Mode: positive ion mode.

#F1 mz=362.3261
(57.073, 0.04)
(67.056, 0.01)
(71.087, 0.04)
(81.072, 0.02)
(83.087, 0.02)
(85.102, 0.02)
(95.086, 0.04)
(97.102, 0.02)
(109.101, 0.03)
(123.117, 0.02)
(137.132, 0.02)
(235.241, 0.02)
(253.253, 0.22) C17H33O+
(271.262, 0.05) C17H35O2+ (loss of C3H9NO2)
(327.290, 1.00) C20H39O3+ (loss of H2O + NH3)
(345.300, 0.53) C20H41O4+ (loss of NH3)
(362.327, 0.11) precursor
Interpretation: Likely the lipid MG 17:0 (C20H40O4, [M+NH4]+). (p = 0.83). It comes off at 3.1 min.

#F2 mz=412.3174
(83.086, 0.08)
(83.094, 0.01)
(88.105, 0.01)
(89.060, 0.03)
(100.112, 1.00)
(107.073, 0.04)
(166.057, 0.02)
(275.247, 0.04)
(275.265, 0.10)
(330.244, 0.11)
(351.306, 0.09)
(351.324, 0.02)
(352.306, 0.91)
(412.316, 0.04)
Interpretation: Small ions: 100.112 C6H14N+, 83.086 C6H11+. Formula: undetermined. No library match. It comes off at 3.1 min.

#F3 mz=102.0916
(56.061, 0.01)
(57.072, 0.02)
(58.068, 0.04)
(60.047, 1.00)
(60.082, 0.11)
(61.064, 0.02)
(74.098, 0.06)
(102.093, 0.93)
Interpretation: Best ion formula, uncertain: C5H12NO+. It comes off at 3.1 min.

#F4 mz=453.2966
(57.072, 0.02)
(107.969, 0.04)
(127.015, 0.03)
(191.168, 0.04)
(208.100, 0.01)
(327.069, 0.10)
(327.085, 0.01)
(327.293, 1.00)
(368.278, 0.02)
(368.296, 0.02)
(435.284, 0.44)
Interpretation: Best ion formula, uncertain: C22H46O7P+. This scan alone may not settle the call. It comes off at 3.2 min.

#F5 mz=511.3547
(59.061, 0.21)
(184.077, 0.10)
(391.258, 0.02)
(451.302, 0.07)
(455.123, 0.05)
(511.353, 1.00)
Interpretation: Small ions: 59.061 C2H7N2+. Formula candidates: C28H51N2O4S+ (85% of fragment height). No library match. It comes off at 3.2 min.

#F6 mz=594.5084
(161.126, 0.02)
(184.074, 0.02)
(257.242, 0.02)
(265.218, 0.02)
(279.230, 0.08)
(293.248, 0.03)
(305.256, 0.03)
(307.267, 0.02)
(319.276, 0.03)
(363.174, 0.07)
(364.171, 0.04)
(364.184, 0.02)
(381.354, 0.02)
(387.317, 0.02)
(391.351, 0.07)
(405.373, 0.19) C27H49O2+
(415.350, 0.02)
(417.344, 0.02)
(419.384, 0.05)
(420.239, 0.02)
(431.391, 0.02)
(435.351, 0.04)
(447.346, 0.02)
(449.358, 0.04)
(463.371, 0.03)
(465.368, 0.04)
(475.379, 0.02)
(476.301, 0.03)
(477.396, 0.09)
(505.431, 0.02)
(523.450, 0.13) C36H59O2+ (loss of H9NO3)
(534.392, 0.02)
(541.440, 0.03)
(541.465, 0.12)
(559.472, 1.00) C36H63O4+ (loss of H2O + NH3)
(577.486, 0.63)
Interpretation: Best ion formula, uncertain: C36H68NO5+. This ion alone may not settle the call. (p = 0.79). It comes off at 3.2 min.

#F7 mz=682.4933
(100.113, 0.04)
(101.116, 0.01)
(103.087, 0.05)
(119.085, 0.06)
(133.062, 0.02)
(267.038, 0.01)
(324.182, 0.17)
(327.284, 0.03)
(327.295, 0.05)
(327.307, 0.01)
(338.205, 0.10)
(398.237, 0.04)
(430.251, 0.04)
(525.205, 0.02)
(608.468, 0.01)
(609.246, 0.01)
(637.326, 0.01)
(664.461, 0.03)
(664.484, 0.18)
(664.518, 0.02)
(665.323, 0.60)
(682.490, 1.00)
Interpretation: Mass differences fit H2O to 664.484. Small ions: 119.085 C9H11+, 103.087 C4H11N2O+, 100.113 C6H14N+. Formula: undetermined. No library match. It comes off at 3.2 min.

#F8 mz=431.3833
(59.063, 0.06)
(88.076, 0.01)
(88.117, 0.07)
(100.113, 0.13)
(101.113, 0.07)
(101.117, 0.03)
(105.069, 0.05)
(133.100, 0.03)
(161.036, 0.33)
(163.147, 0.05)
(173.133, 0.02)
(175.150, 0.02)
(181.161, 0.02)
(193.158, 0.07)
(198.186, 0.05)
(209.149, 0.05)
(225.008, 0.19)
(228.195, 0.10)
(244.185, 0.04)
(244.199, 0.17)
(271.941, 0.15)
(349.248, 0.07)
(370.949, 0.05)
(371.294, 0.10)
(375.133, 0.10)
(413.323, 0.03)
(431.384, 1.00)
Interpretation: Small ions: 173.133 C13H17+, 100.113 C6H14N+. Formula: undetermined. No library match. It comes off at 3.3 min.

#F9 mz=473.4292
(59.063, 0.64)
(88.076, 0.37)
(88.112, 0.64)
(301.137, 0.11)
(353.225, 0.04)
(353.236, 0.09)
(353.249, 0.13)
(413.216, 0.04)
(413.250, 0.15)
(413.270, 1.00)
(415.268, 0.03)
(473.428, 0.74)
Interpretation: Small ions: 88.112 C5H14N+, 88.076 C4H10NO+. Formula: undetermined. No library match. It comes off at 3.3 min.

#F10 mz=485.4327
(55.056, 0.02)
(59.064, 0.02)
(83.086, 0.05) C6H11+
(100.113, 0.65) C6H14N+
(197.124, 0.01)
(215.028, 0.03)
(258.986, 0.01)
(260.959, 0.02)
(268.295, 0.02)
(321.012, 0.07)
(323.224, 0.07)
(324.226, 0.10)
(326.291, 0.06)
(365.138, 0.03)
(365.221, 0.04)
(369.240, 0.02)
(407.310, 0.01)
(425.151, 0.05)
(425.283, 0.02)
(441.185, 0.03)
(444.246, 0.10)
(444.271, 0.01)
(467.311, 0.03)
(468.340, 0.02)
(485.432, 1.00) precursor
Interpretation: Best ion formula, uncertain: C28H57N2O4+. This scan alone may not settle the call. (p = 0.80). It comes off at 3.3 min.

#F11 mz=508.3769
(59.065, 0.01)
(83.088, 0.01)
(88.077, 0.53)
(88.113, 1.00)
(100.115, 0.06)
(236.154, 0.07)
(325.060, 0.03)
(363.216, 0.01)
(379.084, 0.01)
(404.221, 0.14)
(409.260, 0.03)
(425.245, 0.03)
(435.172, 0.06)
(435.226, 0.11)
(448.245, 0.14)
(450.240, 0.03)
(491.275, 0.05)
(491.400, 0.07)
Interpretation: Best ion formula, uncertain: C28H55KNO4+. This ion alone may not settle the call. It comes off at 3.3 min.

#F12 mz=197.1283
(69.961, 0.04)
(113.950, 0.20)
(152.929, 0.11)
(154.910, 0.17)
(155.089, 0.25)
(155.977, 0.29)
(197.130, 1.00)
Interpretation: Best ion formula, uncertain: C10H17N2O2+. This scan alone may not settle the call. It comes off at 3.3 min.

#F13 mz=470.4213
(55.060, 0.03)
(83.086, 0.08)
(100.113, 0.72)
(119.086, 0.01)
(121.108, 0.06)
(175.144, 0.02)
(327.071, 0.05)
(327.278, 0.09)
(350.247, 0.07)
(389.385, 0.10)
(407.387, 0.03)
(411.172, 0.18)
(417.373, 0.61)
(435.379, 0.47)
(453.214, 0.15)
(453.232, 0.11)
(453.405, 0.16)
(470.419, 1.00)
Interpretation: The ion is C28H56NO4+. This scan alone may not settle the call. It comes off at 3.4 min.

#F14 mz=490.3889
(55.057, 0.02)
(83.086, 0.04) C6H11+
(88.072, 0.01)
(100.113, 0.73) C6H14N+
(133.013, 0.02)
(149.027, 0.01)
(159.081, 0.04) C11H11O+
(175.059, 0.09)
(233.102, 0.14)
(307.114, 0.01)
(355.062, 0.02)
(391.267, 0.01)
(391.288, 0.01)
(473.166, 0.04)
(490.387, 1.00) precursor
Interpretation: Best ion formula, uncertain: C30H52NO4+. (p = 0.69). It comes off at 3.4 min.

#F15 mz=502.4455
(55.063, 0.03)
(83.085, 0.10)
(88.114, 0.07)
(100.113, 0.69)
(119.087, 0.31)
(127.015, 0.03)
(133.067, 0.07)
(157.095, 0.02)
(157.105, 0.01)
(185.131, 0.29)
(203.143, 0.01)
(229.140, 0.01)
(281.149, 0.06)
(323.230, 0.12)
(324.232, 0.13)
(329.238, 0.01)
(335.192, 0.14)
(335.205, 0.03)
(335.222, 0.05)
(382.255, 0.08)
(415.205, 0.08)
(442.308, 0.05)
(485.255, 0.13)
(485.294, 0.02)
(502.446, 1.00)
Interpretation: Small ions: 100.113 C6H14N+, 83.085 C6H11+. Formula: undetermined. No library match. It comes off at 3.4 min.

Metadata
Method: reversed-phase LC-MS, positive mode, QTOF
Run type: pooled QC
Study: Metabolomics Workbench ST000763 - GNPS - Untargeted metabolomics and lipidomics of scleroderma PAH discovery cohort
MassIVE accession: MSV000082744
